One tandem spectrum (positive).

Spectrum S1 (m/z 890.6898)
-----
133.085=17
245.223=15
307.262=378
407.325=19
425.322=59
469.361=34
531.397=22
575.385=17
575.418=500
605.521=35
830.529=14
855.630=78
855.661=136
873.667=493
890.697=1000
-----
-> Neutral losses: NH3 to 873.667, H2O + NH3 to 855.661. RT 263 s.

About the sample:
Organism: Homo sapiens
Treatment: before acute exercise
Material: subcutaneous adipose tissue
Method: QTOF positive mode
Study: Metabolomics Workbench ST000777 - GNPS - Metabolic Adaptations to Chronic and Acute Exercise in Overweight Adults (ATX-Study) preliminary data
